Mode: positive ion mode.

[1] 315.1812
130.0665=100 = C9H8N+,169.0965=38,84.0822=35 = C5H10N+,110.0690=20,131.0691=20,315.1825=18 = C17H23N4O2+ (precursor),167.0809=18,170.0616=18 = C11H8NO+,86.0993=17,298.1549=16 = C17H20N3O2+ (NH3 lost),140.0713=14 = C7H10NO2+,168.0922=13,84.0472=12,85.0372=12,142.0611=12 = C5H8N3O2+,113.0390=11 = C9H5+,159.0953=11,150.0757=10,151.0816=10,116.0712=9 = C5H10NO2+,129.0561=9,112.0752=9 = C6H10NO+
What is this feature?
Best ion formula, uncertain: C17H23N4O2+. Eluted at 1.8 min.

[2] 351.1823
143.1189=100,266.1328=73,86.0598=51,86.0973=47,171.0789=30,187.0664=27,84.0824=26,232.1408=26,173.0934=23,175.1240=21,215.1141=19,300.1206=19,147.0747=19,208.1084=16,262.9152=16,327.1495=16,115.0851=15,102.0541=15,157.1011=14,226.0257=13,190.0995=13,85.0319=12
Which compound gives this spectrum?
Best ion formula, uncertain: C19H28ClN2O2+. This scan alone may not settle the call. Eluted at 1.8 min.

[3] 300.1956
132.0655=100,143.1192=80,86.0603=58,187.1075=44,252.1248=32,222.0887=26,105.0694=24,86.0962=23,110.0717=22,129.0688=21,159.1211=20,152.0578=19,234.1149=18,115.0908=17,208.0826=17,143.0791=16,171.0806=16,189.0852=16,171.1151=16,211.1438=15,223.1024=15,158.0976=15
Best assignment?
Best ion formula, uncertain: C19H26NO2+. Some main peaks are unassigned, so the spectrum may be mixed. Eluted at 1.8 min.

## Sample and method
Species: Enterococcus faecium
Instrument: maXis
Preparation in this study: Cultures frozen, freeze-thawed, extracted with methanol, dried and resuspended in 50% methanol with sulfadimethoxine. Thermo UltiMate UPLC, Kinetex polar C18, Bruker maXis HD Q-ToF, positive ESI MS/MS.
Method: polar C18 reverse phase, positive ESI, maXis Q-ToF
Strain: Enterococcus faecium ERV102
Time: 72 h anaerobic incubation
Extract: methanol
Medium: fecal culture medium with bile salts
Material: bacterial culture
Title: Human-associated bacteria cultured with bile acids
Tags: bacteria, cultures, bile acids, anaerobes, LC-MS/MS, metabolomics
